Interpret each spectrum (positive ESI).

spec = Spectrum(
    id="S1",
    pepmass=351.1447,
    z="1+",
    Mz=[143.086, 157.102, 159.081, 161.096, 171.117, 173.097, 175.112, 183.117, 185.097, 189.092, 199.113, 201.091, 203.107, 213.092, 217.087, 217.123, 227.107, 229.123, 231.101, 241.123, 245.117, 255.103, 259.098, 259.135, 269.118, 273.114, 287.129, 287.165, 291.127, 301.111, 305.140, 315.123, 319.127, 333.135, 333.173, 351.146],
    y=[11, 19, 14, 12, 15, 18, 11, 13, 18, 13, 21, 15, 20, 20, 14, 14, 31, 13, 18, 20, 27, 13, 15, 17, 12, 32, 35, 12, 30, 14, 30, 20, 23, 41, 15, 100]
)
Likely formula C18H22O7 ([M+H]+, ion C18H23O7+). Elutes at 304 s.
Peaks:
143.086 = C11H11+
157.102 = C12H13+
159.081 = C11H11O+
161.096 = C11H13O+
171.117 = C13H15+
173.097 = C12H13O+
175.112 = C12H15O+
183.117 = C14H15+
185.097 = C13H13O+
189.092 = C12H13O2+
199.113 = C14H15O+
201.091 = C13H13O2+
203.107 = C13H15O2+
213.092 = C14H13O2+
217.087 = C13H13O3+
217.123 = C14H17O2+
227.107 = C15H15O2+
229.123 = C15H17O2+
241.123 = C16H17O2+
245.117 = C15H17O3+
269.118 = C17H17O3+ loss of CH6O4
287.129 = C17H19O4+ loss of CH2O2 + H2O
315.123 = C18H19O5+ loss of 2 H2O
351.146 = C18H23O7+ precursor

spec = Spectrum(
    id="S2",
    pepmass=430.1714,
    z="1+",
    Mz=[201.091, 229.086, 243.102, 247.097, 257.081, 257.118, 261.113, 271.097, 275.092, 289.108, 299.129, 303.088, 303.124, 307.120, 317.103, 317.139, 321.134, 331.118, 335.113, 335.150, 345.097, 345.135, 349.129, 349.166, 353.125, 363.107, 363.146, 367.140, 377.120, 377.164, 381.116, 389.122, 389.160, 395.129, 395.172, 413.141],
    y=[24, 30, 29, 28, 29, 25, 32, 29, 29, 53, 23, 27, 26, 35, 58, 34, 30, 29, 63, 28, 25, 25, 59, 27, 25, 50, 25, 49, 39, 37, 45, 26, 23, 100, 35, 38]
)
Likely formula C19H24O10 ([M+NH4]+, ion C19H28NO10+). Elutes at 302 s.
Peaks:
201.091 = C13H13O2+
229.086 = C14H13O3+
247.097 = C14H15O4+
257.118 = C16H17O3+
261.113 = C15H17O4+
271.097 = C16H15O4+
289.108 = C16H17O5+
299.129 = C18H19O4+
303.088 = C16H15O6+
303.124 = C17H19O5+
317.103 = C17H17O6+
317.139 = C18H21O5+
321.134 = C17H21O6+
331.118 = C18H19O6+ loss of CH9NO4
335.113 = C17H19O7+ loss of C2H9NO3
335.150 = C18H23O6+ loss of CH5NO4
345.097 = C18H17O7+ loss of CH11NO3
349.129 = C18H21O7+ loss of CH7NO3
363.107 = C18H19O8+ loss of CH9NO2
367.140 = C18H23O8+ loss of CH5NO2

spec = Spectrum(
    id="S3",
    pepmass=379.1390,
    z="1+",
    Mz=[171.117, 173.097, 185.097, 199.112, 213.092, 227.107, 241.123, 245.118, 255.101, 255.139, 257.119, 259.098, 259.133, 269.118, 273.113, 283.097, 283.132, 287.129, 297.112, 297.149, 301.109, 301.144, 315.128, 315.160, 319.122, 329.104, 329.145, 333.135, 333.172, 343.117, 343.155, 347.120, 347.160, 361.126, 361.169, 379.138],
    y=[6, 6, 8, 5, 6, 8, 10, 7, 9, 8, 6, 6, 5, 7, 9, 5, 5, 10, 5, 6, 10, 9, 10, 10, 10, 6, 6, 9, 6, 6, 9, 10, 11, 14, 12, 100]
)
Tentative composition C19H23O8+. Elutes at 310 s.
Peaks:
171.117 = C13H15+
173.097 = C12H13O+
185.097 = C13H13O+
199.112 = C14H15O+
213.092 = C14H13O2+
227.107 = C15H15O2+
241.123 = C16H17O2+
245.118 = C15H17O3+
255.101 = C16H15O3+
255.139 = C17H19O2+
259.098 = C15H15O4+
259.133 = C16H19O3+
269.118 = C17H17O3+
273.113 = C16H17O4+
283.097 = C17H15O4+ loss of C2H8O4
283.132 = C18H19O3+ loss of CH4O5
287.129 = C17H19O4+ loss of C2H4O4
297.112 = C18H17O4+ loss of CH6O4
301.109 = C17H17O5+ loss of C2H6O3
301.144 = C18H21O4+ loss of CH2O4
343.117 = C19H19O6+ loss of 2 H2O
379.138 = C19H23O8+ precursor

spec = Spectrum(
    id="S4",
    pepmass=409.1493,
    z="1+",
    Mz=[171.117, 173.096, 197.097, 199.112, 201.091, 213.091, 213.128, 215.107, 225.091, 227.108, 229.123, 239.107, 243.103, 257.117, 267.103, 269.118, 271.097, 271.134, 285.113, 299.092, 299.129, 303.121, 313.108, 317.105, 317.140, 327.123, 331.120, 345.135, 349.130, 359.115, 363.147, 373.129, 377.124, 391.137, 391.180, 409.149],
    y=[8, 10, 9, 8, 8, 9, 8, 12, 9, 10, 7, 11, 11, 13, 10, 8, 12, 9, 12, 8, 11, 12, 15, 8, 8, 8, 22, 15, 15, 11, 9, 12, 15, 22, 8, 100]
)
Likely formula C20H24O9 ([M+H]+, ion C20H25O9+). Elutes at 306 s.
Ranked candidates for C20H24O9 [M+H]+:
COC(=O)C(C)C1OC(=O)C=C2C1C(O)C1OC(=O)C3(C)C(O)C4OC4C2(C)C13 (in silico) 0.12
other 0.88
Peaks:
171.117 = C13H15+
173.096 = C12H13O+
197.097 = C14H13O+
199.112 = C14H15O+
201.091 = C13H13O2+
213.091 = C14H13O2+
213.128 = C15H17O+
215.107 = C14H15O2+
225.091 = C15H13O2+
227.108 = C15H15O2+
229.123 = C15H17O2+
239.107 = C16H15O2+
243.103 = C15H15O3+
257.117 = C16H17O3+
269.118 = C17H17O3+
271.097 = C16H15O4+
271.134 = C17H19O3+
285.113 = C17H17O4+
299.092 = C17H15O5+
299.129 = C18H19O4+
313.108 = C18H17O5+ loss of C2H8O4
327.123 = C19H19O5+ loss of CH6O4
373.129 = C20H21O7+ loss of 2 H2O
377.124 = C19H21O8+ loss of CH4O
409.149 = C20H25O9+ precursor

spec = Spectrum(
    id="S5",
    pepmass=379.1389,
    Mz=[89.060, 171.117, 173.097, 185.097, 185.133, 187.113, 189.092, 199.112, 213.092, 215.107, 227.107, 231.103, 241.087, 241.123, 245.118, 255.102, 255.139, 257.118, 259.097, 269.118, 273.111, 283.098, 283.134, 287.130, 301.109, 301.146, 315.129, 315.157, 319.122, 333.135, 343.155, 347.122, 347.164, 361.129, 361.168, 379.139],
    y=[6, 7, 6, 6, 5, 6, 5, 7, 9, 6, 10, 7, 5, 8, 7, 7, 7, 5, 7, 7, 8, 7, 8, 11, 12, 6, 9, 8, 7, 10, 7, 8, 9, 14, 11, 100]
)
The ion is C19H23O8+. This scan alone may not settle the call. Elutes at 304 s.
Peaks:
89.060 = C4H9O2+
171.117 = C13H15+
173.097 = C12H13O+
185.097 = C13H13O+
185.133 = C14H17+
187.113 = C13H15O+
189.092 = C12H13O2+
199.112 = C14H15O+
213.092 = C14H13O2+
215.107 = C14H15O2+
227.107 = C15H15O2+
241.087 = C15H13O3+
241.123 = C16H17O2+
245.118 = C15H17O3+
255.102 = C16H15O3+
255.139 = C17H19O2+
257.118 = C16H17O3+
259.097 = C15H15O4+
269.118 = C17H17O3+
283.134 = C18H19O3+ loss of CH4O5
333.135 = C18H21O6+ loss of CH2O2
361.129 = C19H21O7+ loss of H2O
379.139 = C19H23O8+ precursor

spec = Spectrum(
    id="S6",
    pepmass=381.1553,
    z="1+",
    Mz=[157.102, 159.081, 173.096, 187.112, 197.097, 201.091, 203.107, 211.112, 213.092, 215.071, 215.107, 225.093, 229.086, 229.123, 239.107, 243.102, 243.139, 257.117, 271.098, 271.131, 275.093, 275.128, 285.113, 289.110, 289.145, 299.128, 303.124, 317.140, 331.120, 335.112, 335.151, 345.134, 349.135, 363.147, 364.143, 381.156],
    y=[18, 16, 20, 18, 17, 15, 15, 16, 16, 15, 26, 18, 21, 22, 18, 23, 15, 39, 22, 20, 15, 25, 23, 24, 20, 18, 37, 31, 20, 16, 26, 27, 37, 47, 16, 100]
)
Likely formula C19H24O8 ([M+H]+, ion C19H25O8+). Elutes at 303 s.
Peaks:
157.102 = C12H13+
159.081 = C11H11O+
173.096 = C12H13O+
187.112 = C13H15O+
197.097 = C14H13O+
201.091 = C13H13O2+
203.107 = C13H15O2+
211.112 = C15H15O+
213.092 = C14H13O2+
215.071 = C13H11O3+
215.107 = C14H15O2+
229.086 = C14H13O3+
229.123 = C15H17O2+
239.107 = C16H15O2+
243.102 = C15H15O3+
243.139 = C16H19O2+
271.098 = C16H15O4+
275.128 = C16H19O4+
285.113 = C17H17O4+ loss of C2H8O4
299.128 = C18H19O4+ loss of CH6O4
303.124 = C17H19O5+ loss of C2H6O3
335.112 = C17H19O7+ loss of C2H6O
345.134 = C19H21O6+ loss of 2 H2O
381.156 = C19H25O8+ precursor

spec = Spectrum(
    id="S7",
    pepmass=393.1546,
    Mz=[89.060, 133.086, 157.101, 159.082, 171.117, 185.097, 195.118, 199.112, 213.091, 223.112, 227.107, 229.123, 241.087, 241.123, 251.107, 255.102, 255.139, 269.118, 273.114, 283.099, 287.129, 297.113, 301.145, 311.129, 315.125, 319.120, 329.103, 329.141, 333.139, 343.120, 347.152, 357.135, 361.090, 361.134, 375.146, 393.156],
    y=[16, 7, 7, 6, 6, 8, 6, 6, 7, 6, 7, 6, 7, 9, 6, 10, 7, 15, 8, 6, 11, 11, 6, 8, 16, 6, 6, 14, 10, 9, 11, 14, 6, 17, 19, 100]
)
Likely formula C20H24O8 ([M+H]+, ion C20H25O8+). Elutes at 307 s.
Peaks:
89.060 = C4H9O2+
133.086 = C6H13O3+
157.101 = C12H13+
159.082 = C11H11O+
171.117 = C13H15+
185.097 = C13H13O+
195.118 = C15H15+
199.112 = C14H15O+
213.091 = C14H13O2+
223.112 = C16H15O+
227.107 = C15H15O2+
229.123 = C15H17O2+
241.087 = C15H13O3+
241.123 = C16H17O2+
251.107 = C17H15O2+
255.102 = C16H15O3+
255.139 = C17H19O2+
269.118 = C17H17O3+
297.113 = C18H17O4+ loss of C2H8O4
301.145 = C18H21O4+ loss of C2H4O4
311.129 = C19H19O4+ loss of CH6O4
329.103 = C18H17O6+ loss of C2H8O2
357.135 = C20H21O6+ loss of 2 H2O
393.156 = C20H25O8+ precursor

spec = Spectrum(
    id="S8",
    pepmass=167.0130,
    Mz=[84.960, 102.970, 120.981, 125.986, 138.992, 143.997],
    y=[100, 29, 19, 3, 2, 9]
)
Reads as inorganic or metal-containing ion. Elutes at 305 s.

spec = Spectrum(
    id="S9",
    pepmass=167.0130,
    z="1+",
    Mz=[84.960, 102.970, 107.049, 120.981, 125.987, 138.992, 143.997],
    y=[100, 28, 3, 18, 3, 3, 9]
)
Reads as inorganic or metal-containing ion. Elutes at 317 s.

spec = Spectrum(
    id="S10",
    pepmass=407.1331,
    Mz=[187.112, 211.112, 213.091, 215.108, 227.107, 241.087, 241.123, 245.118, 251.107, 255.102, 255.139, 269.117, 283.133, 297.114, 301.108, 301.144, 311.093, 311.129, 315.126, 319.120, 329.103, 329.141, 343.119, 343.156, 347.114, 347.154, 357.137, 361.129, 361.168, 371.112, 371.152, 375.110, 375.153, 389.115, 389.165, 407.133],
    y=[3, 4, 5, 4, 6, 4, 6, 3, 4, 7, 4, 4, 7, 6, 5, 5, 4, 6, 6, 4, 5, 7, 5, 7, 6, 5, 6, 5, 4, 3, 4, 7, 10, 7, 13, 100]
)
Tentative composition C20H23O9+. This ion alone may not settle the call. Elutes at 305 s.
Peaks:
187.112 = C13H15O+
211.112 = C15H15O+
213.091 = C14H13O2+
215.108 = C14H15O2+
227.107 = C15H15O2+
241.087 = C15H13O3+
241.123 = C16H17O2+
245.118 = C15H17O3+
251.107 = C17H15O2+
255.102 = C16H15O3+
255.139 = C17H19O2+
269.117 = C17H17O3+
283.133 = C18H19O3+
301.108 = C17H17O5+
301.144 = C18H21O4+
311.093 = C18H15O5+ loss of C2H8O4
311.129 = C19H19O4+ loss of CH4O5
329.103 = C18H17O6+ loss of C2H6O3
343.119 = C19H19O6+ loss of CH2O2 + H2O
347.114 = C18H19O7+ loss of C2H4O2
361.129 = C19H21O7+ loss of CH2O2
371.112 = C20H19O7+ loss of 2 H2O
407.133 = C20H23O9+ precursor

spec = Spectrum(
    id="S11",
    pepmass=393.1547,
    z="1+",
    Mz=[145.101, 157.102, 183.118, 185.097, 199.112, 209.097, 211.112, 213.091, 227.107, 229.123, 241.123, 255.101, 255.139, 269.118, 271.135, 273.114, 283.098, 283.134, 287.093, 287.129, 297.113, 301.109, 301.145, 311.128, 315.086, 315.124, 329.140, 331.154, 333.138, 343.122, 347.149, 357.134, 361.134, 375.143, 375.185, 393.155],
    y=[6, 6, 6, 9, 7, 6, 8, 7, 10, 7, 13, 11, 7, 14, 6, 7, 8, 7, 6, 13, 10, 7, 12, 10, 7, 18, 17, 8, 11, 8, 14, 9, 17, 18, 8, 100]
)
Likely formula C20H24O8 ([M+H]+, ion C20H25O8+). Elutes at 314 s.
Peaks:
145.101 = C11H13+
157.102 = C12H13+
183.118 = C14H15+
185.097 = C13H13O+
199.112 = C14H15O+
209.097 = C15H13O+
211.112 = C15H15O+
213.091 = C14H13O2+
227.107 = C15H15O2+
229.123 = C15H17O2+
241.123 = C16H17O2+
255.139 = C17H19O2+
269.118 = C17H17O3+
283.134 = C18H19O3+
287.093 = C16H15O5+
297.113 = C18H17O4+ loss of C2H8O4
301.145 = C18H21O4+ loss of C2H4O4
311.128 = C19H19O4+ loss of CH6O4
315.086 = C17H15O6+ loss of C3H10O2
315.124 = C18H19O5+ loss of C2H6O3
329.140 = C19H21O5+ loss of CH2O2 + H2O
331.154 = C19H23O5+ loss of CH2O3
347.149 = C19H23O6+ loss of CH2O2
357.134 = C20H21O6+ loss of 2 H2O
375.143 = C20H23O7+ loss of H2O
393.155 = C20H25O8+ precursor

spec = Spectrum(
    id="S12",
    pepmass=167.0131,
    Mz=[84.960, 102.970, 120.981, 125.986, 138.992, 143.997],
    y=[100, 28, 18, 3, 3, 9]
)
Reads as inorganic or metal-containing ion. Elutes at 311 s.

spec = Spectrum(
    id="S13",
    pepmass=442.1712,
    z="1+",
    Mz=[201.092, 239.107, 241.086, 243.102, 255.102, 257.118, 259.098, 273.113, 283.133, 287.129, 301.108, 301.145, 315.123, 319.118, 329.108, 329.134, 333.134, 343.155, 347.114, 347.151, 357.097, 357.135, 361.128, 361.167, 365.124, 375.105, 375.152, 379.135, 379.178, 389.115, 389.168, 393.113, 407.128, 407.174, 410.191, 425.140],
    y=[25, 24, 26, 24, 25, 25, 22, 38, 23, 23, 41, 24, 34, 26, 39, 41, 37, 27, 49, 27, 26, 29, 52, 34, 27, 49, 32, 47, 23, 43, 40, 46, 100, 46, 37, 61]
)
The ion is C20H28NO10+. Elutes at 303 s.

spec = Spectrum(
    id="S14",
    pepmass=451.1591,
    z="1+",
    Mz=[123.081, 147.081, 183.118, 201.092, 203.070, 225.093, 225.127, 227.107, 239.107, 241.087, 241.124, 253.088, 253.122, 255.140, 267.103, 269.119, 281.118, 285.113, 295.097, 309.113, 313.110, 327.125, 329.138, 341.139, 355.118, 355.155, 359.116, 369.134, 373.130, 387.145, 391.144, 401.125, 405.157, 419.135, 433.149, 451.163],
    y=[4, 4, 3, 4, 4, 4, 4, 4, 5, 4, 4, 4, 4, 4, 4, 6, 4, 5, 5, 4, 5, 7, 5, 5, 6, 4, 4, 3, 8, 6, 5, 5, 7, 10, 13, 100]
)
Reads as metal adduct ion. Elutes at 309 s.

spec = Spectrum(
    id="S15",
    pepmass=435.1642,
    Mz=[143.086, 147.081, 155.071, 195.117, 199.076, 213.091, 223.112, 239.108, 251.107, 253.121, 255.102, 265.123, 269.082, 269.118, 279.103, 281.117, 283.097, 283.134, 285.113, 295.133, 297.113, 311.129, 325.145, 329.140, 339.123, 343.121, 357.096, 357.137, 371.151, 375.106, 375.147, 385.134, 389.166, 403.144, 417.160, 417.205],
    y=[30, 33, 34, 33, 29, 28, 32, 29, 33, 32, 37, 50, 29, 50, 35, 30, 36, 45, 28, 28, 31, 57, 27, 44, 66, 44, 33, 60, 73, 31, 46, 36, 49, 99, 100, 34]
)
Tentative composition C22H27O9+. This scan alone may not settle the call. Elutes at 315 s.
Peaks:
143.086 = C11H11+
147.081 = C10H11O+
155.071 = C8H11O3+
195.117 = C15H15+
199.076 = C13H11O2+
213.091 = C14H13O2+
223.112 = C16H15O+
239.108 = C16H15O2+
251.107 = C17H15O2+
255.102 = C16H15O3+
265.123 = C18H17O2+
269.082 = C16H13O4+
269.118 = C17H17O3+
281.117 = C18H17O3+
283.097 = C17H15O4+
283.134 = C18H19O3+
285.113 = C17H17O4+
295.133 = C19H19O3+
297.113 = C18H17O4+
311.129 = C19H19O4+
325.145 = C20H21O4+
329.140 = C19H21O5+
339.123 = C20H19O5+ loss of C2H8O4

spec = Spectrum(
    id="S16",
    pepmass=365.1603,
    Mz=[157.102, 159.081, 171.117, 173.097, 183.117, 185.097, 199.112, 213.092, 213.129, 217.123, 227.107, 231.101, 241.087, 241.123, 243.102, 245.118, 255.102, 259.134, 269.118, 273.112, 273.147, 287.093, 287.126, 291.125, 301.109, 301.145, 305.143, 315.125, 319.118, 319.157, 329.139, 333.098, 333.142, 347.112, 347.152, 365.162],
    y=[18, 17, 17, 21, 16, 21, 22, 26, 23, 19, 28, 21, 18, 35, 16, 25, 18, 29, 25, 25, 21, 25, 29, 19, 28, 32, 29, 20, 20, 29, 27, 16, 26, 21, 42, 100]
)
Likely formula C19H24O7 ([M+H]+, ion C19H25O7+). Elutes at 318 s.
Peaks:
157.102 = C12H13+
159.081 = C11H11O+
171.117 = C13H15+
173.097 = C12H13O+
183.117 = C14H15+
185.097 = C13H13O+
199.112 = C14H15O+
213.092 = C14H13O2+
217.123 = C14H17O2+
227.107 = C15H15O2+
231.101 = C14H15O3+
241.123 = C16H17O2+
243.102 = C15H15O3+
245.118 = C15H17O3+
255.102 = C16H15O3+
259.134 = C16H19O3+
269.118 = C17H17O3+ loss of C2H8O4
273.112 = C16H17O4+ loss of C3H8O3
301.145 = C18H21O4+ loss of CH2O2 + H2O
319.118 = C17H19O6+ loss of C2H6O
329.139 = C19H21O5+ loss of 2 H2O
365.162 = C19H25O7+ precursor

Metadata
Source given for the study: environmental samples
Acquired on: Q Exactive
Study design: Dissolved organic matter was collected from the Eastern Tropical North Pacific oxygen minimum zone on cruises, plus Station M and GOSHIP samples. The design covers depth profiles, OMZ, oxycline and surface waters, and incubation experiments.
Run details: extract: solid phase extraction (PPL), methanol; material: dissolved organic matter from seawater (PPL extract); method: C18 reverse phase, Q Exactive, positive ESI; setting: Station M
Title: Lab ETNP 2017 and 2018
Tags: DOM, marine metabolomes
MassIVE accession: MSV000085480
